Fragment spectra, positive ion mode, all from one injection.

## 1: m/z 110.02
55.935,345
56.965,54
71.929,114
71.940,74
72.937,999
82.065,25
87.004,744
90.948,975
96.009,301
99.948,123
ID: Likely inorganic or metal-containing ion. tR 38.9 min.

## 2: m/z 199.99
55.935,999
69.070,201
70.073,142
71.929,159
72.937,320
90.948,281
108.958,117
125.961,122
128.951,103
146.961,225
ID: Likely inorganic or metal-containing ion. tR 38.9 min.

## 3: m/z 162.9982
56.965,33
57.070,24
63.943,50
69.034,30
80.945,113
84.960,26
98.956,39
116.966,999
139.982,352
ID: Likely inorganic or metal-containing ion. tR 38.9 min.

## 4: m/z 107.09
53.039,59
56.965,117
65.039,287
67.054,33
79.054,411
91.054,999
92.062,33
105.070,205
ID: No confident formula. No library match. tR 38.9 min.

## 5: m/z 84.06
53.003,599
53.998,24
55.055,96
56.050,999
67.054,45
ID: No confident formula. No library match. tR 38.9 min.

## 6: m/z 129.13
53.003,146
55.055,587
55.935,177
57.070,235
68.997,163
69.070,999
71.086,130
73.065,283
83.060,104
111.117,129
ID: No confident formula. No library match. tR 38.9 min.

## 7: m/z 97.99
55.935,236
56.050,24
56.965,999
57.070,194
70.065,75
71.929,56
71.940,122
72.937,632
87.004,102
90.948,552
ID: Likely inorganic or metal-containing ion. tR 38.9 min.

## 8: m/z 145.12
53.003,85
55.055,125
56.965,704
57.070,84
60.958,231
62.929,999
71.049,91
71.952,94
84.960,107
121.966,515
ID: Fragments with one fitting formula: 71.049 C4H7O+. No confident formula. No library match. tR 39.0 min.

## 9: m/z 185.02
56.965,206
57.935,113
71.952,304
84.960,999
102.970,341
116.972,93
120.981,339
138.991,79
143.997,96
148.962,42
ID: Likely inorganic or metal-containing ion. tR 39.0 min.

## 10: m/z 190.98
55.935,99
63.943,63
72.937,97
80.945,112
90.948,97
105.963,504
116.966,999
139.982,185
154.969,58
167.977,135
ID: Likely inorganic or metal-containing ion. tR 39.0 min.

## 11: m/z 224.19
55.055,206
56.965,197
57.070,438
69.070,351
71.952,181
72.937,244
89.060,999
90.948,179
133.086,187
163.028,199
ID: No confident formula. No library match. tR 39.0 min.

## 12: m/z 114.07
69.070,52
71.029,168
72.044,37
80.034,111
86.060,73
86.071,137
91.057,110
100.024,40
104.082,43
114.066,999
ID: No confident formula. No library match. tR 39.0 min.

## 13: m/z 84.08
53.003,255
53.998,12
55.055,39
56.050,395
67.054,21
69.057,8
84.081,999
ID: Fragments with one fitting formula: 67.054 C5H7+, 56.050 C3H6N+, 55.055 C4H7+. No confident formula. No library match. tR 39.0 min.

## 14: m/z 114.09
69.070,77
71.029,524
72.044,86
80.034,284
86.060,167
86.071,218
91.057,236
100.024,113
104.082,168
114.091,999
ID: Fragments with one fitting formula: 86.071 C3H8N3+, 86.060 C4H8NO+, 72.044 C3H6NO+, 69.070 C5H9+. No confident formula. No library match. tR 39.0 min.

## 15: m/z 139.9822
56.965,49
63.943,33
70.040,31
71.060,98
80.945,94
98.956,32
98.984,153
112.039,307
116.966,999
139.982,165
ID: Likely inorganic or metal-containing ion. tR 39.0 min.

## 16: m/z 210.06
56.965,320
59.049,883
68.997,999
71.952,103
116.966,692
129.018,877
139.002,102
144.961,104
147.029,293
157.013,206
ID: Fragments with one fitting formula: 147.029 C5H7O5+, 59.049 C3H7O+. No confident formula. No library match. tR 39.0 min.

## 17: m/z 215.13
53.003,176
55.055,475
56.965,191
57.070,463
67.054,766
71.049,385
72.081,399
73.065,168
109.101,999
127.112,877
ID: Fragments with one fitting formula: 109.101 C8H13+, 72.081 C4H10N+, 67.054 C5H7+, 57.070 C4H9+, 55.055 C4H7+. No confident formula. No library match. tR 39.0 min.

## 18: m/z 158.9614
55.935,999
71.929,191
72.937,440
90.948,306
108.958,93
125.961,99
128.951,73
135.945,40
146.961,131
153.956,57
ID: Likely inorganic or metal-containing ion. tR 39.1 min.

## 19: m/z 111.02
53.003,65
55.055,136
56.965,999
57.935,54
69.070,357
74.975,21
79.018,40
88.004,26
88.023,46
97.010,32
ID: No confident formula. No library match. tR 39.1 min.

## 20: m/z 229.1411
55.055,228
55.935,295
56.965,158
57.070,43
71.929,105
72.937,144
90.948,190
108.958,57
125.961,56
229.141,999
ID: Fragments with one fitting formula: 57.070 C4H9+. No confident formula. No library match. tR 39.1 min.

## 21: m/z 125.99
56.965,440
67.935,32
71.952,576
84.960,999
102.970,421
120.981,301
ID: Likely inorganic or metal-containing ion. tR 39.1 min.

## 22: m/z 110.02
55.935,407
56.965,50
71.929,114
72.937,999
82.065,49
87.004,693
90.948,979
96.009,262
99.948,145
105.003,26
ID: Likely inorganic or metal-containing ion. tR 39.1 min.

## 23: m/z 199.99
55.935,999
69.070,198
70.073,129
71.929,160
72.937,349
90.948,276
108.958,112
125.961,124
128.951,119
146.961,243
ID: Likely inorganic or metal-containing ion. tR 39.1 min.

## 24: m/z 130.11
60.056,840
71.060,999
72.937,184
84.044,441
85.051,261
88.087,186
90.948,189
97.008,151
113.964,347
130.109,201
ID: Fragments with one fitting formula: 88.087 C3H10N3+, 71.060 C3H7N2+. No confident formula. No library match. tR 39.1 min.

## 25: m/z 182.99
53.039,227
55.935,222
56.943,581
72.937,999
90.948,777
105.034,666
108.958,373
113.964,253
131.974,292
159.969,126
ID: Likely inorganic or metal-containing ion. tR 39.1 min.

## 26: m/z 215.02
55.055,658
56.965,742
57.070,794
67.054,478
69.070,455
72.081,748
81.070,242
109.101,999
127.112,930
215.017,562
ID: Fragments with one fitting formula: 67.054 C5H7+, 55.055 C4H7+. No confident formula. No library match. tR 39.1 min.

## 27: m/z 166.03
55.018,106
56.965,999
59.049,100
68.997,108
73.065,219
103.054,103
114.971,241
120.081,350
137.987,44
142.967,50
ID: Probably not a sample metabolite as such: calcium adduct ion, CaC7H10O2+. tR 39.1 min.

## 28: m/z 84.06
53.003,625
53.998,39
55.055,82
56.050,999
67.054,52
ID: No confident formula. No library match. tR 39.1 min.

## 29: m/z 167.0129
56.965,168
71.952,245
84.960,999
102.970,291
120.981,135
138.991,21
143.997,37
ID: Probably not a sample metabolite as such: calcium adduct ion, CaC5H7N2O2+. tR 39.2 min.

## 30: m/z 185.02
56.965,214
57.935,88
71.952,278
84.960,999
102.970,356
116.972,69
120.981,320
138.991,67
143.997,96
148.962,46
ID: Likely inorganic or metal-containing ion. tR 39.2 min.

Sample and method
Acquired on: Q Exactive
Material: metabolite standard mixture 2 (amino acids, organic acids, sugars, lactones, carnitine, choline)
Run type: standard
Method: MS/MS fragmentation, positive mode
Project: Glasgow Polyomics Metabolite Standards (mainly amino acid, sugar, nucleotide, and TCA cycle metabolism) measured with pHILIC and HILIC gradients
